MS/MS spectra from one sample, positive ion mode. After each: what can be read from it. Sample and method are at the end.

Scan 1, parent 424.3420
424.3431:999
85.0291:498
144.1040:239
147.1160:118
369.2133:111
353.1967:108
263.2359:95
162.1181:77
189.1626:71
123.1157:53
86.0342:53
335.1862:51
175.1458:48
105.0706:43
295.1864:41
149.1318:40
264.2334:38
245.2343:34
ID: Ion formula probably C25H46NO4+. Likely class: Fatty Acyls. RT = 6.5 min.
Peaks:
- 424.3431 = C25H46NO4+ (precursor)
- 264.2334 = C17H30NO+
- 263.2359 = C18H31O+
- 189.1626 = C14H21+
- 149.1318 = C11H17+
- 147.1160 = C11H15+
- 123.1157 = C9H15+
- 105.0706 = C8H9+
- 85.0291 = C4H5O2+

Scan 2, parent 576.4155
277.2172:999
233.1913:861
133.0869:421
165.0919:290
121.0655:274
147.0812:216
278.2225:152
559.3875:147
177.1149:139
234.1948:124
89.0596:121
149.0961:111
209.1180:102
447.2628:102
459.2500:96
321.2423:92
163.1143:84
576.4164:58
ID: Ion formula probably C30H58NO9+. This scan alone may not settle the call. RT = 6.6 min.
Peaks:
- 576.4164 = C30H58NO9+ (precursor)
- 559.3875 = C30H55O9+
- 447.2628 = C22H39O9+
- 277.2172 = C18H29O2+
- 233.1913 = C16H25O+
- 209.1180 = C12H17O3+
- 165.0919 = C10H13O2+
- 149.0961 = C10H13O+
- 147.0812 = C10H11O+
- 133.0869 = C6H13O3+
- 121.0655 = C8H9O+
- 89.0596 = C4H9O2+

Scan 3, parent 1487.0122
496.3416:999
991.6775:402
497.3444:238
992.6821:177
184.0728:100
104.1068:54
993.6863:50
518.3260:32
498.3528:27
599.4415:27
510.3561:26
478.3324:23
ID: Ion C76H144NO26+, likely [2M+NH4]+ of C38H70O13; structure open. This ion alone may not settle the call. RT = 6.6 min.
Peaks:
- 991.6775 = C49H99O19+
- 104.1068 = C5H14NO+

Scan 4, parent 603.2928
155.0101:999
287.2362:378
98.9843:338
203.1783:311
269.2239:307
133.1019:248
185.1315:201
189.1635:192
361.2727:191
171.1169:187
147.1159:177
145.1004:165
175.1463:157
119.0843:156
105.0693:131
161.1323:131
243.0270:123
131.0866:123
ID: Ion formula probably C29H48O11P+. RT = 6.2 min.
Peaks:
- 361.2727 = C23H37O3+
- 287.2362 = C20H31O+
- 269.2239 = C20H29+
- 203.1783 = C15H23+
- 189.1635 = C14H21+
- 185.1315 = C14H17+
- 175.1463 = C13H19+
- 171.1169 = C13H15+
- 161.1323 = C12H17+
- 155.0101 = C3H8O5P+
- 147.1159 = C11H15+
- 145.1004 = C11H13+
- 133.1019 = C10H13+
- 131.0866 = C10H11+
- 119.0843 = C9H11+
- 105.0693 = C8H9+
- 98.9843 = H4O4P+

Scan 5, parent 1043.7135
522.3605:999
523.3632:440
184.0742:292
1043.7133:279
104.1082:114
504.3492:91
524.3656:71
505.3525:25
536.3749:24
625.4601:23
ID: The ion is C52H105N2O14P2+. Much of the strong signal is not assigned to this ion. RT = 6.7 min

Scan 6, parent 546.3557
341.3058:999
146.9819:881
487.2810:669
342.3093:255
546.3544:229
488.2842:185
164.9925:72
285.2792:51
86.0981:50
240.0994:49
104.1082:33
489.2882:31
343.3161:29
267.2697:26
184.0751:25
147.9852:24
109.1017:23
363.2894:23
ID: Likely the lipid LPC 18:0 (C26H54NO7P, [M+Na]+). RT = 7.1 min.
Peaks:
- 546.3544 = C26H54NNaO7P+ (precursor)
- 487.2810 = C23H45NaO7P+
- 341.3058 = C21H41O3+
- 285.2792 = C18H37O2+
- 164.9925 = C2H7NaO5P+
- 146.9819 = C2H5NaO4P+
- 86.0981 = C5H12N+

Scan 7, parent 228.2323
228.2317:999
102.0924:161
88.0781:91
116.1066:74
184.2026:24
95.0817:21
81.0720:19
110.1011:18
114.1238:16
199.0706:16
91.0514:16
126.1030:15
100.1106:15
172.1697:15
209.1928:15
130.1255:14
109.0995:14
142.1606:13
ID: The ion is C14H30NO+. This scan alone may not settle the call. RT = 7.0 min.
Peaks:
- 228.2317 = C14H30NO+ (precursor)
- 172.1697 = C10H22NO+
- 142.1606 = C9H20N+
- 116.1066 = C6H14NO+
- 109.0995 = C8H13+
- 102.0924 = C5H12NO+
- 100.1106 = C6H14N+
Candidates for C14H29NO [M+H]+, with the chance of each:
- Tetradecanamide, CCCCCCCCCCCCCC(N)=O: 24%
- N-butyldecanamide, CCCCCCCCCC(=O)NCCCC: 11%
- NN-Dimethyllauramide, CCCCCCCCCCCC(=O)N(C)C: 10%
- N-dodecylacetamide, CCCCCCCCCCCCNC(C)=O: 4%
- not listed: 51%

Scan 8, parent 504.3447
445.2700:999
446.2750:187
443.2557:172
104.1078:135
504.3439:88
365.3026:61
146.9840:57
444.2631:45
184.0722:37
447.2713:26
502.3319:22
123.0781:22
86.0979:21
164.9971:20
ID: Tentatively the lipid LPC O-16:0 (C24H52NO6P, [M+Na]+). RT = 6.7 min.
Peaks:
- 504.3439 = C24H52NNaO6P+ (precursor)
- 445.2700 = C21H43NaO6P+
- 146.9840 = C4H4O4P+
- 104.1078 = C5H14NO+

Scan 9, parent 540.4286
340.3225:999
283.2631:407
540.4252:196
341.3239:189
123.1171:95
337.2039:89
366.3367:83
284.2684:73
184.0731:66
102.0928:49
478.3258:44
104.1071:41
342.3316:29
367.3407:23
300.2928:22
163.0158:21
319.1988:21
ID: Ion C31H58NO6+, likely [M+H]+ of C31H57NO6; structure open. Likely class: Fatty Acyls. RT = 7.1 min.
Peaks:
- 540.4252 = C31H58NO6+ (precursor)
- 366.3367 = C23H44NO2+
- 340.3225 = C21H42NO2+
- 283.2631 = C18H35O2+
- 123.1171 = C9H15+
- 104.1071 = C5H14NO+
- 102.0928 = C5H12NO+
Candidates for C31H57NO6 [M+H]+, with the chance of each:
- CCCCCCCCCCCCCCCC(=O)OCCN1C(C)(C)CC(OC(=O)CCC(=O)O)CC1(C)C (in silico): 23%
- not listed: 77%

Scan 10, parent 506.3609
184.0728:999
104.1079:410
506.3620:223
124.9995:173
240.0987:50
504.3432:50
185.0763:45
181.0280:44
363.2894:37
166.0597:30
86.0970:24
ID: Tentatively the lipid LPC O-18:2 (C26H52NO6P, [M+H]+). RT = 6.5 min.
Peaks:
- 506.3620 = C26H53NO6P+ (precursor)
- 240.0987 = C8H19NO5P+
- 184.0728 = C5H15NO4P+
- 124.9995 = C2H6O4P+
- 104.1079 = C5H14NO+

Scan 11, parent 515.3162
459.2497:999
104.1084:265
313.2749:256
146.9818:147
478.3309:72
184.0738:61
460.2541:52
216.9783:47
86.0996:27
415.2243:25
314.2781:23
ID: Mass differences fit C4H8 to 459.2497. Fragments with one fitting formula: 104.1084 C5H14NO+. Possible markers: 104.1084 (choline). RT = 6.6 min

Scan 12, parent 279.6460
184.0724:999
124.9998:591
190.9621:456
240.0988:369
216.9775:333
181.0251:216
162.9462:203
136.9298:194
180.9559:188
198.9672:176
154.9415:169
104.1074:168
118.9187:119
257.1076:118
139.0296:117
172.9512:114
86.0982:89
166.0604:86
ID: Unassigned. RT = 6.2 min

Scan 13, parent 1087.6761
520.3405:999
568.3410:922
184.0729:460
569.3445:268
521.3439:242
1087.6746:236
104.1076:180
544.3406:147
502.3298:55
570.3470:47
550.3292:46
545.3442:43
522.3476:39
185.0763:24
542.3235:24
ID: The ion is C56H101N2O14P2+. This scan alone may not settle the call. Much of the strong signal is not assigned to this ion. RT = 6.3 min

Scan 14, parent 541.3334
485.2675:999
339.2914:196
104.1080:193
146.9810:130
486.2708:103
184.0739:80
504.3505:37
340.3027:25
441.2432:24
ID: Mass differences fit C4H8 to 485.2675. Fragments with one fitting formula: 104.1080 C5H14NO+. Possible markers: 104.1080 (choline). RT = 6.7 min

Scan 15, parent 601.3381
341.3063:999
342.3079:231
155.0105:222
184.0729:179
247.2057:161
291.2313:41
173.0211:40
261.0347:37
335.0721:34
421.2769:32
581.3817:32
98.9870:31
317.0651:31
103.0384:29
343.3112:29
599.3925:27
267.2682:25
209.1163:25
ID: Likely the lipid LPI 18:0 (C27H53O12P, [M+H]+). RT = 7.0 min.
Peaks:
- 341.3063 = C21H41O3+
- 291.2313 = C19H31O2+
- 247.2057 = C17H27O+
- 155.0105 = C3H8O5P+

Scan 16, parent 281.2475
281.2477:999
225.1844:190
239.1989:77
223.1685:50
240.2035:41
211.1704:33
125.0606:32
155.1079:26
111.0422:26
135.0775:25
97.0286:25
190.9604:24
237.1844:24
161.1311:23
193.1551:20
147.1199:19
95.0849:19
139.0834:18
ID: Ion formula probably C18H33O2+. RT = 7.0 min.
Peaks:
- 281.2477 = C18H33O2+ (precursor)
- 239.1989 = C15H27O2+
- 237.1844 = C15H25O2+
- 225.1844 = C14H25O2+
- 223.1685 = C14H23O2+
- 211.1704 = C13H23O2+
- 155.1079 = C9H15O2+
- 125.0606 = C7H9O2+
- 111.0422 = C6H7O2+
- 97.0286 = C5H5O2+
- 95.0849 = C7H11+

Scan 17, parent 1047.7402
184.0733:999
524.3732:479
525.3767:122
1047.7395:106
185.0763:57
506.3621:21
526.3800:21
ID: Ion formula probably C52H109N2O14P2+. Likely class: Glycerophospholipids. RT = 7.1 min.
Peaks:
- 1047.7395 = C52H109N2O14P2+ (precursor)
- 184.0733 = C5H15NO4P+

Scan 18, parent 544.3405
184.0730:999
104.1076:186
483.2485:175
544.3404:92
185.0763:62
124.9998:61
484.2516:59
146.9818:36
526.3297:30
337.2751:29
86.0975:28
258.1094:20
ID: Likely the lipid LPC 20:4 (C28H50NO7P, [M+H]+). RT = 6.4 min.
Peaks:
- 544.3404 = C28H51NO7P+ (precursor)
- 184.0730 = C5H15NO4P+
- 124.9998 = C2H6O4P+
- 104.1076 = C5H14NO+

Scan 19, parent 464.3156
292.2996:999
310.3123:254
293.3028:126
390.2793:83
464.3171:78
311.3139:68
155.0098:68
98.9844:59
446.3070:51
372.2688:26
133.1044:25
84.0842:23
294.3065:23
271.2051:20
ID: Ion C23H47NO6P+, likely [M+H]+ of C23H46NO6P; structure open. Likely class: Glycerophospholipids. This scan alone may not settle the call. RT = 6.8 min.
Peaks:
- 464.3171 = C23H47NO6P+ (precursor)
- 446.3070 = C23H45NO5P+
- 390.2793 = C20H41NO4P+
- 310.3123 = C20H40NO+
- 292.2996 = C20H38N+
- 155.0098 = C3H8O5P+
- 98.9844 = H4O4P+

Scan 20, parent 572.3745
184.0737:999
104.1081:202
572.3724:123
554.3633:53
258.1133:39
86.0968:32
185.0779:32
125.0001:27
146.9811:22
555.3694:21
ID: Tentatively the lipid LPC 22:4 (C30H54NO7P, [M+H]+). RT = 6.8 min.
Peaks:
- 572.3724 = C30H55NO7P+ (precursor)
- 554.3633 = C30H53NO6P+
- 104.1081 = C5H14NO+

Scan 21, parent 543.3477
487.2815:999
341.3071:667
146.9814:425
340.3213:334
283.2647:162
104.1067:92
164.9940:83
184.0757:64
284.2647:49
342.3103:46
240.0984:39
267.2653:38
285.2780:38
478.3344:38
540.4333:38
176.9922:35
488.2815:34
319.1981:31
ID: Mass differences fit C4H8 to 487.2815. Fragments with one fitting formula: 104.1067 C5H14NO+. RT = 7.1 min

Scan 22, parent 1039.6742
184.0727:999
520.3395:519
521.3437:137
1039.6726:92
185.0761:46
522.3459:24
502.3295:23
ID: Ion formula probably C52H101N2O14P2+. Likely class: Glycerophospholipids. RT = 6.2 min.
Peaks:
- 1039.6726 = C52H101N2O14P2+ (precursor)
- 184.0727 = C5H15NO4P+

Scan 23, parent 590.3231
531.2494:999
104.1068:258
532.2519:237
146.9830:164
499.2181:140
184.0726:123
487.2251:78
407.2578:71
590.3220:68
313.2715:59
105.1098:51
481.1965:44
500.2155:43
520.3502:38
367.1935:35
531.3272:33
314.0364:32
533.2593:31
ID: Tentatively the lipid LPC 22:6 (C30H50NO7P, [M+Na]+). RT = 6.4 min.
Peaks:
- 590.3220 = C30H50NNaO7P+ (precursor)
- 531.2494 = C27H41NaO7P+
- 487.2251 = C25H37NaO6P+
- 313.2715 = C19H37O3+
- 104.1068 = C5H14NO+

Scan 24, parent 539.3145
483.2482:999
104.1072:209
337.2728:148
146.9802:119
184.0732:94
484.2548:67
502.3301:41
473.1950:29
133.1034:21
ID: Mass differences fit C4H8 to 483.2482. Fragments with one fitting formula: 104.1072 C5H14NO+. Possible markers: 104.1072 (choline). RT = 6.4 min

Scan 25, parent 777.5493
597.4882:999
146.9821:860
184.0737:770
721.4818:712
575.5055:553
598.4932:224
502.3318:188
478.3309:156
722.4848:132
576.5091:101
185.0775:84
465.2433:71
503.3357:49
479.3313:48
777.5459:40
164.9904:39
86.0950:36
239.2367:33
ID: Mass differences fit C4H8 to 721.4818, C6H12O6 to 597.4882. RT = 7.1 min

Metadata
Sample origin: Mus musculus
MS platform: impact
Method: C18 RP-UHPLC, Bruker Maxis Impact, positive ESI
Material: caecum tissue
Health: colorectal cancer
Extract: methanol-water (1:1)
Study: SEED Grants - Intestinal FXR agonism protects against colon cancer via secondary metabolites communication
